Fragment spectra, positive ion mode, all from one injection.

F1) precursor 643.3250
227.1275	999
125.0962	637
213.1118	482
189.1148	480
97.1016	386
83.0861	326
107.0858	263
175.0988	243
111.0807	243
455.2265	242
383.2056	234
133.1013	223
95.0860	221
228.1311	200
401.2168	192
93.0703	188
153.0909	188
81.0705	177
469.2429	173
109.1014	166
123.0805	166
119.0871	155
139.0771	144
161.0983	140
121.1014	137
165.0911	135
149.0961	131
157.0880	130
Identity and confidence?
Low-mass fragments fit 133.1013 C10H13+, 111.0807 C7H11O+, 109.1014 C8H13+, 107.0858 C8H11+, 97.1016 C7H13+, 95.0860 C7H11+, 93.0703 C7H9+, 83.0861 C6H11+, 81.0705 C6H9+. No formula scored well. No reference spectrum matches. Retention 4.9 min.

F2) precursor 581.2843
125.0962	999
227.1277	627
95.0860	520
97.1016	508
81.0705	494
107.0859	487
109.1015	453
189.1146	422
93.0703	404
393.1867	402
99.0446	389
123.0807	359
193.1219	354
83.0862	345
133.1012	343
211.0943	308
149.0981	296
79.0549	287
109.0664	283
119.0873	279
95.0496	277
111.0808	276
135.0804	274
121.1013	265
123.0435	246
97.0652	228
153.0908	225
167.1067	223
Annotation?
Low-mass fragments fit 133.1012 C10H13+, 111.0808 C7H11O+, 109.1015 C8H13+, 107.0859 C8H11+, 99.0446 C5H7O2+, 97.1016 C7H13+, 97.0652 C6H9O+, 95.0860 C7H11+, 95.0496 C6H7O+, 93.0703 C7H9+, 83.0862 C6H11+, 81.0705 C6H9+, 79.0549 C6H7+. No formula scored well. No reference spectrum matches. Retention 4.9 min.

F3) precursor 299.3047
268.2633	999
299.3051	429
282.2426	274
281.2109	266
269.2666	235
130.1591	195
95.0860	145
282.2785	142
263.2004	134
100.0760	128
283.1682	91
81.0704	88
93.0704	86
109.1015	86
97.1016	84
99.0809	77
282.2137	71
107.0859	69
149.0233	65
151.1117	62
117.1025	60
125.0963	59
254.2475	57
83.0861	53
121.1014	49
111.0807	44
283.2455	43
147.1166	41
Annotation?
[M+H]+ of C18H38N2O; a weak lead is N-(4-aminobutyl)tetradecanamide, CCCCCCCCCCCCCC(=O)NCCCCN or something close to it. A better scan would help confirm this. Estimated probability 0.55. Retention 4.9 min.
Annotated peaks: m/z 81.0704 C6H9+ | m/z 83.0861 C6H11+ | m/z 93.0704 C7H9+ | m/z 95.0860 C7H11+ | m/z 97.1016 C7H13+ | m/z 99.0809 C6H11O+ | m/z 100.0760 C5H10NO+ | m/z 107.0859 C8H11+ | m/z 109.1015 C8H13+ | m/z 111.0807 C7H11O+ | m/z 117.1025 C5H13N2O+ | m/z 130.1591 C8H20N+ | m/z 147.1166 C11H15+ | m/z 151.1117 C10H15O+ | m/z 254.2475 C16H32NO+ loss of C2H7N | m/z 268.2633 C17H34NO+ loss of CH5N | m/z 282.2785 C18H36NO+ loss of NH3 | m/z 299.3051 C18H39N2O+ (precursor)

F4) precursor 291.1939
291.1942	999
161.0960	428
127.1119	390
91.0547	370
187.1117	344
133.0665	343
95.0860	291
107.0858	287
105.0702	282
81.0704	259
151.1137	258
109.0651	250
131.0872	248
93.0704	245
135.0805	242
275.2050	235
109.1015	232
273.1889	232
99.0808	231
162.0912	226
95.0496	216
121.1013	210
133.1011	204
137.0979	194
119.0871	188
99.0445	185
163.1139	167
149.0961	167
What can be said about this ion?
Ion C18H27O3+, likely [M+H]+ of C18H26O3; structure open. A better scan would help confirm this. Estimated probability 0.75. Retention 5.0 min.
Annotated peaks: m/z 81.0704 C6H9+ | m/z 91.0547 C7H7+ | m/z 93.0704 C7H9+ | m/z 95.0496 C6H7O+ | m/z 95.0860 C7H11+ | m/z 99.0445 C5H7O2+ | m/z 99.0808 C6H11O+ | m/z 105.0702 C8H9+ | m/z 107.0858 C8H11+ | m/z 109.0651 C7H9O+ | m/z 109.1015 C8H13+ | m/z 127.1119 C8H15O+ | m/z 133.1011 C10H13+ | m/z 161.0960 C11H13O+ | m/z 187.1117 C13H15O+ | m/z 291.1942 C18H27O3+ (precursor)

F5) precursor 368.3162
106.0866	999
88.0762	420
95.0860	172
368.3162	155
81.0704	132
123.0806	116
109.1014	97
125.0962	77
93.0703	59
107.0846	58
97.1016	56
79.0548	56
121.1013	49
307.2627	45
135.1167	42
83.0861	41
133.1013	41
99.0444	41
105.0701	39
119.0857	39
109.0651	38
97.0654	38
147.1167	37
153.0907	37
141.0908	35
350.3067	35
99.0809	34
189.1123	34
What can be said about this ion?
A weak lead: FA 18:2 amide of diethanolamine, C22H41NO3, [M+H]+. Estimated probability 0.65. Retention 5.0 min.
Annotated peaks: m/z 79.0548 C6H7+ | m/z 81.0704 C6H9+ | m/z 83.0861 C6H11+ | m/z 88.0762 C4H10NO+ | m/z 93.0703 C7H9+ | m/z 95.0860 C7H11+ | m/z 97.1016 C7H13+ | m/z 99.0444 C5H7O2+ | m/z 106.0866 C4H12NO2+ | m/z 109.1014 C8H13+ | m/z 133.1013 C10H13+ | m/z 135.1167 C10H15+ | m/z 307.2627 C20H35O2+ loss of C2H7NO | m/z 368.3162 C22H42NO3+ (precursor)

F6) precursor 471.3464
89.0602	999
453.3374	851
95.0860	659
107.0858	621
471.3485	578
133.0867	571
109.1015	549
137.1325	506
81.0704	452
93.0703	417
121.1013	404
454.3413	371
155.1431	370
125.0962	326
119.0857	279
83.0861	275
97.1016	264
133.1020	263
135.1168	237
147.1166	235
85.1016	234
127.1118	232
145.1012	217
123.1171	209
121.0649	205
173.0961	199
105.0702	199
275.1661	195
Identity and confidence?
Ion C30H47O4+, likely [M+H]+ of C30H46O4; structure open. Estimated probability 0.90. Retention 5.1 min.
Annotated peaks: m/z 81.0704 C6H9+ | m/z 83.0861 C6H11+ | m/z 85.1016 C6H13+ | m/z 93.0703 C7H9+ | m/z 95.0860 C7H11+ | m/z 97.1016 C7H13+ | m/z 105.0702 C8H9+ | m/z 107.0858 C8H11+ | m/z 109.1015 C8H13+ | m/z 119.0857 C9H11+ | m/z 121.0649 C8H9O+ | m/z 123.1171 C9H15+ | m/z 127.1118 C8H15O+ | m/z 133.1020 C10H13+ | m/z 135.1168 C10H15+ | m/z 137.1325 C10H17+ | m/z 145.1012 C11H13+ | m/z 147.1166 C11H15+ | m/z 155.1431 C10H19O+ | m/z 173.0961 C12H13O+ | m/z 453.3374 C30H45O3+ loss of H2O | m/z 471.3485 C30H47O4+ (precursor)

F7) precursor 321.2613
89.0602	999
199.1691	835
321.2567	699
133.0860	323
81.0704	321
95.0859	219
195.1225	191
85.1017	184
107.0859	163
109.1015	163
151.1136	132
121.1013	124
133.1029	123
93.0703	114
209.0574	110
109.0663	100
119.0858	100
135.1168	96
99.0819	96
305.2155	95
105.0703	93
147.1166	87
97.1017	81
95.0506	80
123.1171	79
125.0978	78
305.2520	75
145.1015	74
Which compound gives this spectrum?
Low-mass fragments fit 147.1166 C11H15+, 135.1168 C10H15+, 123.1171 C9H15+, 119.0858 C9H11+, 109.1015 C8H13+, 107.0859 C8H11+, 105.0703 C8H9+, 97.1017 C7H13+, 95.0859 C7H11+, 93.0703 C7H9+, 89.0602 C4H9O2+, 85.1017 C6H13+, 81.0704 C6H9+. Possible markers: 89.0602 (polyethylene glycol unit). No formula scored well. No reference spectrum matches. Retention 5.1 min.

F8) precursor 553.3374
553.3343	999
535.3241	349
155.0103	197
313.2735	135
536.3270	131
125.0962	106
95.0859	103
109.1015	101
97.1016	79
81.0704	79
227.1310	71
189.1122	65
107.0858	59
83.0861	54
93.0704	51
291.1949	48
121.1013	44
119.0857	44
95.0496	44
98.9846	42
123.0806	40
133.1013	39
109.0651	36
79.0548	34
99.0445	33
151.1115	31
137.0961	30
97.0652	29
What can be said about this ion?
Tentative composition C30H49O9+. Estimated probability 0.65. Retention 5.1 min.
Annotated peaks: m/z 79.0548 C6H7+ | m/z 81.0704 C6H9+ | m/z 83.0861 C6H11+ | m/z 93.0704 C7H9+ | m/z 95.0496 C6H7O+ | m/z 95.0859 C7H11+ | m/z 97.0652 C6H9O+ | m/z 97.1016 C7H13+ | m/z 99.0445 C5H7O2+ | m/z 107.0858 C8H11+ | m/z 109.0651 C7H9O+ | m/z 109.1015 C8H13+ | m/z 119.0857 C9H11+ | m/z 133.1013 C10H13+ | m/z 137.0961 C9H13O+ | m/z 151.1115 C10H15O+ | m/z 189.1122 C9H17O4+ | m/z 291.1949 C18H27O3+ | m/z 313.2735 C19H37O3+ | m/z 553.3343 C30H49O9+ (precursor)

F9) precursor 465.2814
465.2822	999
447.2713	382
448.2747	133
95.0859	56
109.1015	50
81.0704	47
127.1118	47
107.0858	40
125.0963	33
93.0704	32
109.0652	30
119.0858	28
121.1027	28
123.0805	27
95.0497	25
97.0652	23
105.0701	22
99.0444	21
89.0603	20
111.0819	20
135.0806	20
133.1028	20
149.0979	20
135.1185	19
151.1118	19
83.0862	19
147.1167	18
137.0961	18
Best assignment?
Mass differences fit H2O to 447.2713. Low-mass fragments fit 151.1118 C10H15O+, 127.1118 C8H15O+, 119.0858 C9H11+, 109.1015 C8H13+, 109.0652 C7H9O+, 107.0858 C8H11+, 105.0701 C8H9+, 99.0444 C5H7O2+, 97.0652 C6H9O+, 95.0859 C7H11+, 95.0497 C6H7O+, 93.0704 C7H9+, 89.0603 C4H9O2+, 83.0862 C6H11+, 81.0704 C6H9+. No formula scored well. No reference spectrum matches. Retention 5.1 min.

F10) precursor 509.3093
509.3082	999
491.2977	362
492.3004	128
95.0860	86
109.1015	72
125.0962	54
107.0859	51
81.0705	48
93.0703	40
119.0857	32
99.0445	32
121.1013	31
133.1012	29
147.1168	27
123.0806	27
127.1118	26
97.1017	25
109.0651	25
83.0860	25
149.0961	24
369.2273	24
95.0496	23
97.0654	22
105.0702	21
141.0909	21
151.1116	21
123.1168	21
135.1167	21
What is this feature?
Low-mass fragments fit 151.1116 C10H15O+, 147.1168 C11H15+, 141.0909 C8H13O2+, 135.1167 C10H15+, 133.1012 C10H13+, 127.1118 C8H15O+, 123.1168 C9H15+, 119.0857 C9H11+, 109.1015 C8H13+, 109.0651 C7H9O+, 107.0859 C8H11+, 105.0702 C8H9+, 99.0445 C5H7O2+, 97.1017 C7H13+, 97.0654 C6H9O+, 95.0860 C7H11+, 95.0496 C6H7O+, 93.0703 C7H9+, 83.0860 C6H11+, 81.0705 C6H9+. No formula scored well. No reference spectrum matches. Retention 5.2 min.

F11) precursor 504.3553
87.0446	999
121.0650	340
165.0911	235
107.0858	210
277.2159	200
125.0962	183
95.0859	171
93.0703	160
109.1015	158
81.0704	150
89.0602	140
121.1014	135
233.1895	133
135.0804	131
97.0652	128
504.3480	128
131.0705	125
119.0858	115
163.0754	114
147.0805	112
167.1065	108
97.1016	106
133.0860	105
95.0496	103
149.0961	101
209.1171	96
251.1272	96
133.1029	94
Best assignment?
Low-mass fragments fit 133.0860 C6H13O3+, 131.0705 C6H11O3+, 121.0650 C8H9O+, 119.0858 C9H11+, 109.1015 C8H13+, 107.0858 C8H11+, 97.1016 C7H13+, 97.0652 C6H9O+, 95.0859 C7H11+, 95.0496 C6H7O+, 93.0703 C7H9+, 89.0602 C4H9O2+, 87.0446 C4H7O2+, 81.0704 C6H9+. No formula scored well. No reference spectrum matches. Retention 5.2 min.

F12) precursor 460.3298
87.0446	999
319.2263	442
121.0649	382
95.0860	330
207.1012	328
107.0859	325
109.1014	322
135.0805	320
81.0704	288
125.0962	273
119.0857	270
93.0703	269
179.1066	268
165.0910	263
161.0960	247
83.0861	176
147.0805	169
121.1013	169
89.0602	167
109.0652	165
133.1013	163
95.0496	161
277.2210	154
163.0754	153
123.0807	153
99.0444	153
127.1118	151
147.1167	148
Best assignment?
Low-mass fragments fit 147.1167 C11H15+, 133.1013 C10H13+, 127.1118 C8H15O+, 121.0649 C8H9O+, 119.0857 C9H11+, 109.1014 C8H13+, 109.0652 C7H9O+, 107.0859 C8H11+, 99.0444 C5H7O2+, 95.0860 C7H11+, 95.0496 C6H7O+, 93.0703 C7H9+, 89.0602 C4H9O2+, 87.0446 C4H7O2+, 83.0861 C6H11+, 81.0704 C6H9+. Possible markers: 89.0602 (polyethylene glycol unit). No formula scored well. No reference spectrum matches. Retention 5.2 min.

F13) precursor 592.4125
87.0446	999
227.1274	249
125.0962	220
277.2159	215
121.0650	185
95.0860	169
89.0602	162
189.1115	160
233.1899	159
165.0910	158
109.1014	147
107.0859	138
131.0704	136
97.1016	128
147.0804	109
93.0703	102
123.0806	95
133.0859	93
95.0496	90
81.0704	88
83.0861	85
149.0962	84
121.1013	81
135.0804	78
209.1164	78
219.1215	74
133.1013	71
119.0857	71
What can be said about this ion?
Low-mass fragments fit 133.1013 C10H13+, 133.0859 C6H13O3+, 131.0704 C6H11O3+, 121.0650 C8H9O+, 119.0857 C9H11+, 109.1014 C8H13+, 107.0859 C8H11+, 97.1016 C7H13+, 95.0860 C7H11+, 95.0496 C6H7O+, 93.0703 C7H9+, 89.0602 C4H9O2+, 87.0446 C4H7O2+, 83.0861 C6H11+, 81.0704 C6H9+. Possible markers: 89.0602 (polyethylene glycol unit). Tentative formulas, best first: C34H59NO5P+ 0.29. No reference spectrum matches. Retention 5.2 min.

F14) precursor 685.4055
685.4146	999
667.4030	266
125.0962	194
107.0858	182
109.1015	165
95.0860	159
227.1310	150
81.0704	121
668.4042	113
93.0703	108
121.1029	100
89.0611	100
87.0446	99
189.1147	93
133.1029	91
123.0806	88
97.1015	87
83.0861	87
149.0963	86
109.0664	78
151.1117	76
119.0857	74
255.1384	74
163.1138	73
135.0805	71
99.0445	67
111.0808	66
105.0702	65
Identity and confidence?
Low-mass fragments fit 151.1117 C10H15O+, 119.0857 C9H11+, 111.0808 C7H11O+, 109.1015 C8H13+, 107.0858 C8H11+, 105.0702 C8H9+, 99.0445 C5H7O2+, 97.1015 C7H13+, 95.0860 C7H11+, 93.0703 C7H9+, 87.0446 C4H7O2+, 83.0861 C6H11+, 81.0704 C6H9+. No formula scored well. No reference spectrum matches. Retention 5.2 min.

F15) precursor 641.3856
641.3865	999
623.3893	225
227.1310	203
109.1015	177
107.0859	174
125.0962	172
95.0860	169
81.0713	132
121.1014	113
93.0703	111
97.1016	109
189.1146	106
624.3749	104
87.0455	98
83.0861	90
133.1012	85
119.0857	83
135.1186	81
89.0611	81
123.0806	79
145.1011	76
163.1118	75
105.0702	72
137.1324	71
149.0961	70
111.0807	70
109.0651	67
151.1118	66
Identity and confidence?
Low-mass fragments fit 163.1118 C11H15O+, 151.1118 C10H15O+, 145.1011 C11H13+, 137.1324 C10H17+, 133.1012 C10H13+, 119.0857 C9H11+, 111.0807 C7H11O+, 109.1015 C8H13+, 109.0651 C7H9O+, 107.0859 C8H11+, 105.0702 C8H9+, 97.1016 C7H13+, 95.0860 C7H11+, 93.0703 C7H9+, 83.0861 C6H11+. No formula scored well. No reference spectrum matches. Retention 5.2 min.

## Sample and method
Listed for the study as a whole: Homo sapiens, environmental samples
MS platform: Orbitrap (Q-Exactive)
Preparation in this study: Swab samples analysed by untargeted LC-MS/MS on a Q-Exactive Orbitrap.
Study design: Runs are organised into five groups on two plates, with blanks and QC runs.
Material: swab
